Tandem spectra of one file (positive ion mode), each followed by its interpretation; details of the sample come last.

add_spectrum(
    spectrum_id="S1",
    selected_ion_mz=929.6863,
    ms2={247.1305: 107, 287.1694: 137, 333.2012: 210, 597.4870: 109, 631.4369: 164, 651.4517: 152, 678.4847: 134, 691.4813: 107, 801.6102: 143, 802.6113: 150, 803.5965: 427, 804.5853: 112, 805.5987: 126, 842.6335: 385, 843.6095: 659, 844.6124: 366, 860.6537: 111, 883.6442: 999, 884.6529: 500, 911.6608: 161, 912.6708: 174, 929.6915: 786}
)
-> Losses from the precursor: C2H6O to 883.6442. Retention time: 11.4 min.

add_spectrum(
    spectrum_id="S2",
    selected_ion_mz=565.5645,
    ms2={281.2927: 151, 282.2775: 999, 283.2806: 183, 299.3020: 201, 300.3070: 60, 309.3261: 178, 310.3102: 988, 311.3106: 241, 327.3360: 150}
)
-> Ion formula probably C36H73N2O2+. The call may need more than this one scan. Retention time: 11.4 min.

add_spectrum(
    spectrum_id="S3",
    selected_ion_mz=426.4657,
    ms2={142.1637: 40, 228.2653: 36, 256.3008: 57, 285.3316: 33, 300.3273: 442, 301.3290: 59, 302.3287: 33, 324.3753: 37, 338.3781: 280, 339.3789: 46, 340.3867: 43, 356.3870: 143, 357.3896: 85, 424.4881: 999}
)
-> Ion formula probably C28H60NO+. This scan alone may not settle the call. Retention time: 11.6 min.

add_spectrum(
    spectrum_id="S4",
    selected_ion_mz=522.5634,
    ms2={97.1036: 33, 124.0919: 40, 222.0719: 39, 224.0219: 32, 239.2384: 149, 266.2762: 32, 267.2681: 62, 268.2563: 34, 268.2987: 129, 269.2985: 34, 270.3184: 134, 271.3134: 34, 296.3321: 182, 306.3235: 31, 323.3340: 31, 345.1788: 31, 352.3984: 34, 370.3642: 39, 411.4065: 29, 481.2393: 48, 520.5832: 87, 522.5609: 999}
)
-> Ion formula probably C35H72NO+. This scan alone may not settle the call. Retention time: 11.3 min.

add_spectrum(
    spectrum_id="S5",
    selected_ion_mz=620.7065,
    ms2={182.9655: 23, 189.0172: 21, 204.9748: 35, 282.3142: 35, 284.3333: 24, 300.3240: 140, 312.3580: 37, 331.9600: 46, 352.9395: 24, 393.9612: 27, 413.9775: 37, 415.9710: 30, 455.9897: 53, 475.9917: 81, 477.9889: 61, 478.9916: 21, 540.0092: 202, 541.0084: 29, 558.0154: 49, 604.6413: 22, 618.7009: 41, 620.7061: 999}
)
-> Reads as inorganic or metal-containing ion. This scan alone may not settle the call. Estimated probability 0.70. Retention time: 11.6 min.

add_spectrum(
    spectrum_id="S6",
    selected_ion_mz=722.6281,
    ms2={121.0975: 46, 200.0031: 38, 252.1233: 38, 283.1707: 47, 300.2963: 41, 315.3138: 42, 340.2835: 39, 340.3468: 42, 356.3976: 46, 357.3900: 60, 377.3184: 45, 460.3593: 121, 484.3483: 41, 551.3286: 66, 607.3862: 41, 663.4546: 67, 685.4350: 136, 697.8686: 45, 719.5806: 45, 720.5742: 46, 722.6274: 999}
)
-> Ion formula probably C42H85NNaO6+. Another ion of the same compound would help confirm this. Retention time: 11.5 min.

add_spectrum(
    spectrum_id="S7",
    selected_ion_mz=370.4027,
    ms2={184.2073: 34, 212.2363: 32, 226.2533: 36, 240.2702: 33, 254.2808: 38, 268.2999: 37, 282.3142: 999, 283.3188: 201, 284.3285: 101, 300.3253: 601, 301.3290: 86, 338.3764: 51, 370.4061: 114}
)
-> Ion formula probably C24H52NO+. This scan alone may not settle the call. Retention time: 11.4 min.

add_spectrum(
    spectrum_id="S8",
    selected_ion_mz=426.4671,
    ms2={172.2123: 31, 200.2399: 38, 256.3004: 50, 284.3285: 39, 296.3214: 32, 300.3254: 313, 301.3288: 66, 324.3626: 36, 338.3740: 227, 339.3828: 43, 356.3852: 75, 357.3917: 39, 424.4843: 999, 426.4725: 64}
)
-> Ion formula probably C28H60NO+. This scan alone may not settle the call. Much of the strong signal is not assigned to this ion. Retention time: 11.6 min.

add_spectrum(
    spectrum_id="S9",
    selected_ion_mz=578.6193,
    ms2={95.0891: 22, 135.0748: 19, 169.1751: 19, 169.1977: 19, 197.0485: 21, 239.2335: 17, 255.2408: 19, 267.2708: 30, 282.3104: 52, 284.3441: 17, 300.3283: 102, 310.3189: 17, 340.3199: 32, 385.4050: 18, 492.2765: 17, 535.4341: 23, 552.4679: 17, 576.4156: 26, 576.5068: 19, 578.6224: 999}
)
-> Ion formula probably C39H80NO+. This scan alone may not settle the call. Retention time: 11.7 min.

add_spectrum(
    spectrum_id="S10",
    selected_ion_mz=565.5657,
    ms2={281.2941: (156, "C18H37N2+"), 282.2792: (947, "C18H36NO+"), 283.2831: 185, 299.3050: (209, "C18H39N2O+"), 300.2902: (54, "C18H38NO2+"), 309.3276: (122, "C20H41N2+"), 310.3099: (999, "C20H40NO+"), 311.3120: 162, 312.3250: 33, 327.3372: (132, "C20H43N2O+"), 328.3409: 38, 565.5710: (55, "C36H73N2O2+ (precursor)")}
)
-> Likely N-[2-(hexadecanoylamino)ethyl]octadecanamide, CCCCCCCCCCCCCCCCCC(=O)NCCNC(=O)CCCCCCCCCCCCCCC or a close isomer (C36H72N2O2, [M+H]+). Estimated probability 0.73. Retention time: 11.4 min.
Chance of each structure for C36H72N2O2 [M+H]+: 0.73 N-[2-(hexadecanoylamino)ethyl]octadecanamide, CCCCCCCCCCCCCCCCCC(=O)NCCNC(=O)CCCCCCCCCCCCCCC; 0.27 something else

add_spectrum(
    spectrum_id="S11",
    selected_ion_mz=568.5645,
    ms2={107.0923: 75, 126.0669: 84, 264.2735: 86, 270.2784: (109, "C17H36NO+"), 281.3013: 92, 282.2784: (999, "C18H36NO+"), 283.2820: 557, 299.3049: 68, 300.2915: (513, "C18H38NO2+"), 309.3379: 178, 310.3076: 545, 311.3176: 244, 312.3278: (214, "C20H42NO+"), 327.3445: 108, 328.3520: 251, 338.3735: 75, 354.3518: 117, 565.5553: 81, 565.6182: 145, 566.5822: 167, 566.6135: 106, 566.6538: 112}
)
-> Ion formula probably C36H74NO3+. Estimated probability 0.81. Retention time: 11.6 min.

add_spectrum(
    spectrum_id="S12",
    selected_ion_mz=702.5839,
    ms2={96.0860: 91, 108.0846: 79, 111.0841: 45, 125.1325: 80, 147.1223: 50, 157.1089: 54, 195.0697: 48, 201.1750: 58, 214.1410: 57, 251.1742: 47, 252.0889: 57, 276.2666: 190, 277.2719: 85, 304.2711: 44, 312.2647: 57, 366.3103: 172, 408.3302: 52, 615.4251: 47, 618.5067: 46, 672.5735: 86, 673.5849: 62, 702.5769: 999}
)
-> Losses from the precursor: CH2O to 672.5735. Small ions: 125.1325 C9H17+. Retention time: 11.2 min.

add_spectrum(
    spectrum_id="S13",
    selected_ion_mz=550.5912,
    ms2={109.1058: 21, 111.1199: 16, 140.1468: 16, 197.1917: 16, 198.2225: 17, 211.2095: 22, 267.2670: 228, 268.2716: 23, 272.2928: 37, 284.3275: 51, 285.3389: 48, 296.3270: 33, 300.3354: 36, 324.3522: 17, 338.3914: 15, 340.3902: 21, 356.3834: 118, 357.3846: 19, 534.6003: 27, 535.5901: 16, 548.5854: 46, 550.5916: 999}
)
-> Ion formula probably C37H76NO+. This scan alone may not settle the call. Retention time: 11.5 min.

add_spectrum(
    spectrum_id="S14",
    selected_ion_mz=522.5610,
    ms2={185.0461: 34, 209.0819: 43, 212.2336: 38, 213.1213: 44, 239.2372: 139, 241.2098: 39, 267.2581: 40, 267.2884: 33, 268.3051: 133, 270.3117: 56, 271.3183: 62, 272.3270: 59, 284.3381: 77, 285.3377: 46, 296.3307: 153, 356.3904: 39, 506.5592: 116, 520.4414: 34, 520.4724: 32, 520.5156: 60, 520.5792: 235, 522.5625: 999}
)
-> Ion formula probably C35H72NO+. This scan alone may not settle the call. Retention time: 11.3 min.

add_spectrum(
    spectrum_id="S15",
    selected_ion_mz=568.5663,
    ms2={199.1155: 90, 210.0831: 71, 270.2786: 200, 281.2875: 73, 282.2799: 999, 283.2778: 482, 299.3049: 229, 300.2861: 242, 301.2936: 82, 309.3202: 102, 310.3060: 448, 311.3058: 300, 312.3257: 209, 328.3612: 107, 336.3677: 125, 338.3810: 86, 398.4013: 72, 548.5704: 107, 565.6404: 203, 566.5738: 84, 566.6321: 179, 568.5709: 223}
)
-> Ion formula probably C36H74NO3+. Much of the strong signal is not assigned to this ion. Retention time: 11.6 min.

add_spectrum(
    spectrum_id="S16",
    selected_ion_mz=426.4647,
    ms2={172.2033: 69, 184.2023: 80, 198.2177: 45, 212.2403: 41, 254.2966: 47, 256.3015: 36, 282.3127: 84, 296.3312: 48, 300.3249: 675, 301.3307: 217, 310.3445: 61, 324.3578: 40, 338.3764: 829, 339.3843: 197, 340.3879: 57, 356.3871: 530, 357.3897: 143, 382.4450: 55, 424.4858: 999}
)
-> Ion formula probably C28H60NO+. This scan alone may not settle the call. Retention time: 11.7 min.

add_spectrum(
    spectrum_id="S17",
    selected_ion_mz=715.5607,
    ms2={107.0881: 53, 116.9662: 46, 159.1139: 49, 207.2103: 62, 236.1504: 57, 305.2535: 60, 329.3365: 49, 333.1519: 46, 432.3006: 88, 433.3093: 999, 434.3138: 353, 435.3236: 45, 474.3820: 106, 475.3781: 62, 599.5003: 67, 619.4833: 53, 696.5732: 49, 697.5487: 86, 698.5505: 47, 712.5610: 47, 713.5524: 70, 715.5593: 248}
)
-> Formula candidates: C43H75N2O6+, score 0.32. Retention time: 11.6 min.

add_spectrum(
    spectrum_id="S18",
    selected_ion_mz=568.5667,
    ms2={95.0894: 112, 96.0909: 66, 208.2060: (66, "C14H26N+"), 226.2521: (70, "C15H32N+"), 251.1477: 70, 282.2220: 76, 282.2789: (999, "C18H36NO+"), 283.2829: 368, 283.3196: 71, 284.2899: 68, 299.3064: 114, 300.2907: (645, "C18H38NO2+"), 301.2894: (127, "C22H37+"), 310.3090: 430, 311.3162: 115, 312.3218: 298, 328.3463: 73, 336.3531: 65, 355.3748: 69, 565.6148: 86, 566.5866: 224, 568.5638: (157, "C36H74NO3+ (precursor)")}
)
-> Ion formula probably C36H74NO3+. Estimated probability 0.61. Retention time: 11.7 min.

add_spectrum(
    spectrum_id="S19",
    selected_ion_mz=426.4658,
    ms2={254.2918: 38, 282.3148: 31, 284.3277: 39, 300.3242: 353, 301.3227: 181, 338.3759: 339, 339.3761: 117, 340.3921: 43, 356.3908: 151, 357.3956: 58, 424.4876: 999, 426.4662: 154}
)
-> Ion formula probably C28H60NO+. This scan alone may not settle the call. Retention time: 11.6 min.

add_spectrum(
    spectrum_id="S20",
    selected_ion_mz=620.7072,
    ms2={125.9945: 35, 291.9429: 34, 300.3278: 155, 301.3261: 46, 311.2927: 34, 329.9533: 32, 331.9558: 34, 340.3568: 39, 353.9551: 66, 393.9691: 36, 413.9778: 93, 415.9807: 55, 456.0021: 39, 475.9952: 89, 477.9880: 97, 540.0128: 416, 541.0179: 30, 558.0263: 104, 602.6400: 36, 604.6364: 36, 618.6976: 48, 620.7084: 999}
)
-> Reads as inorganic or metal-containing ion. This scan alone may not settle the call. Estimated probability 0.62. Retention time: 11.5 min.

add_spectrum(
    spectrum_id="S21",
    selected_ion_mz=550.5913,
    ms2={102.0886: 21, 141.0605: 20, 207.0910: 17, 239.2463: 16, 263.1244: 18, 267.2681: (296, "C18H35O+"), 268.2676: 42, 272.2955: (16, "C17H38NO+"), 284.3323: (52, "C19H42N+"), 296.3282: 54, 298.3424: 17, 310.3474: (24, "C21H44N+"), 322.1350: 24, 328.3669: 20, 338.3802: (63, "C23H48N+"), 356.3885: (141, "C23H50NO+"), 357.3903: 32, 385.4240: 16, 534.5790: 31, 548.5925: 31, 548.6185: 32, 550.5918: (999, "C37H76NO+ (precursor)")}
)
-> Ion formula probably C37H76NO+. Estimated probability 0.83. Retention time: 11.5 min.

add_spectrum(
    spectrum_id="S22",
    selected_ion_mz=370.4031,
    ms2={142.1572: 37, 184.2086: 49, 212.2454: 44, 240.2486: 37, 240.2797: 35, 244.2590: 40, 268.2979: 89, 269.3044: 47, 282.3147: (999, "C19H40N+"), 283.3169: 263, 284.3311: (183, "C19H42N+"), 300.3255: (692, "C19H42NO+"), 301.3264: 92, 326.3747: 43, 368.4220: 64, 370.4026: (97, "C24H52NO+ (precursor)")}
)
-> Ion formula probably C24H52NO+. This scan alone may not settle the call. Estimated probability 0.76. Retention time: 11.3 min.

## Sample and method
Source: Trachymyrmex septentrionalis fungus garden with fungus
Instrument: maXis
Study design: Fungus gardens of the ant Trachymyrmex septentrionalis colonized with the fungal strain JKS1884 were deconstructed into many sub-samples and extracted for metabolomics. The design maps chemistry across fungus garden pieces, with ants, blanks and standards as controls.
Sample: strain: JKS1884; material: fungus garden; method: C18 reverse phase, ESI positive, maXis Q-TOF; extract: dichloromethane-methanol 2:1
Study: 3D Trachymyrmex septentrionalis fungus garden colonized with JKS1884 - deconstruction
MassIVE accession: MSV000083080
